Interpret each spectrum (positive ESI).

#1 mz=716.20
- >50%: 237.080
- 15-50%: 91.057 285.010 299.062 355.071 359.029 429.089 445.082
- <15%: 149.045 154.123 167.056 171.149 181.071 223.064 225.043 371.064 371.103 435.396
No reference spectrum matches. No confident formula. Small ions: 171.149 C9H19N2O+, 154.123 C9H16NO+. Eluted at 749 s.

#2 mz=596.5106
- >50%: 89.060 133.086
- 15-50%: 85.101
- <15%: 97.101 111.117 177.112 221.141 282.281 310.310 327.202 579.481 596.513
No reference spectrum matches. No confident formula. Small ions: 133.086 C6H13O3+, 89.060 C4H9O2+, 85.101 C6H13+. Eluted at 755 s.

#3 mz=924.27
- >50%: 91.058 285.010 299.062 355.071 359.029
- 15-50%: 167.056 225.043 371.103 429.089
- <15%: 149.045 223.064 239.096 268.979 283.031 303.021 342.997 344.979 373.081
Likely siloxane background ion. (p = 0.95). Eluted at 752 s.

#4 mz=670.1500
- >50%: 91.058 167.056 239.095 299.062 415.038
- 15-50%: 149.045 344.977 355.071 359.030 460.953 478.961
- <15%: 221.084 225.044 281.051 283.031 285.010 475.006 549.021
Likely siloxane background ion. (p = 0.95). Eluted at 748 s.

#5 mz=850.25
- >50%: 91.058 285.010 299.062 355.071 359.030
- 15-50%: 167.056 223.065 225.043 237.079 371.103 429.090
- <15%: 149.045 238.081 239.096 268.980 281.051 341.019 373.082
Likely siloxane background ion. (p = 0.95). Eluted at 751 s.

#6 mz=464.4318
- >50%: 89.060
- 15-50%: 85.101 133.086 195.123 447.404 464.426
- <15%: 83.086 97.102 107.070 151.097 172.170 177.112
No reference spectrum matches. No confident formula. Small ions: 172.170 C10H22NO+, 133.086 C6H13O3+, 107.070 C4H11O3+, 89.060 C4H9O2+, 85.101 C6H13+. Eluted at 757 s.

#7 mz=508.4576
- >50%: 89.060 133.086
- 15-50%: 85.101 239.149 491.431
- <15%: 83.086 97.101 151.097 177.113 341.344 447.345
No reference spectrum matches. No confident formula. Small ions: 151.097 C6H15O4+, 133.086 C6H13O3+, 89.060 C4H9O2+, 85.101 C6H13+. Eluted at 756 s.

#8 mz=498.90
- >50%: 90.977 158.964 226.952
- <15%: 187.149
Reads as salt cluster ion (C7H3O10F6Na6+). (p = 0.96). Eluted at 757 s.

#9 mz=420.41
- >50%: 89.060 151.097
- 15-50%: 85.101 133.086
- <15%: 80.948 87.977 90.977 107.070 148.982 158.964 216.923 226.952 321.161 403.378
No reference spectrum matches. No confident formula. Small ions: 151.097 C6H15O4+, 133.086 C6H13O3+, 107.070 C4H11O3+, 89.060 C4H9O2+, 85.101 C6H13+. Eluted at 761 s.

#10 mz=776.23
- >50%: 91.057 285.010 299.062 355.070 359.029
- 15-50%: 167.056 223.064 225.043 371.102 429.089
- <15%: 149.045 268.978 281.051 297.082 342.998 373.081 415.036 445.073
Likely siloxane background ion. (p = 0.95). Eluted at 759 s.

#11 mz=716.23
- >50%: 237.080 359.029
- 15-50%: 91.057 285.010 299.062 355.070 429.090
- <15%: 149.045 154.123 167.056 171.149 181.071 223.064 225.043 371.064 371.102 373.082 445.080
Likely siloxane background ion. (p = 0.95). Eluted at 749 s.

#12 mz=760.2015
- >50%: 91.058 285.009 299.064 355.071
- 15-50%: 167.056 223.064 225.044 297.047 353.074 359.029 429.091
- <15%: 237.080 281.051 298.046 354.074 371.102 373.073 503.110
Likely siloxane background ion. (p = 0.95). Eluted at 750 s.

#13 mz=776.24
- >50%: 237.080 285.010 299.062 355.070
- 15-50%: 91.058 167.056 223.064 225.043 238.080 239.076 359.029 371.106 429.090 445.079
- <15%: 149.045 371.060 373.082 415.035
Likely siloxane background ion. (p = 0.95). Eluted at 762 s.

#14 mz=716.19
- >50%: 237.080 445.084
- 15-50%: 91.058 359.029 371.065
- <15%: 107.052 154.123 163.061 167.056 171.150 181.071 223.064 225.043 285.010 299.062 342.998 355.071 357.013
Likely siloxane background ion. A better scan would help confirm this. (p = 0.88). Eluted at 750 s.

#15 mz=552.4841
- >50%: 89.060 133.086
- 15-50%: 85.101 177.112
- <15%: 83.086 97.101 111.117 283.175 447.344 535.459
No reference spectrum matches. No confident formula. Small ions: 133.086 C6H13O3+, 111.117 C8H15+, 97.101 C7H13+, 89.060 C4H9O2+, 85.101 C6H13+. Eluted at 755 s.

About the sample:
Source given for the study: environmental samples
MS platform: Q Exactive
Material: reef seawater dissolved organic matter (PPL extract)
Setting: coral reef, Moorea
Extract: solid-phase extraction (PPL)
Project: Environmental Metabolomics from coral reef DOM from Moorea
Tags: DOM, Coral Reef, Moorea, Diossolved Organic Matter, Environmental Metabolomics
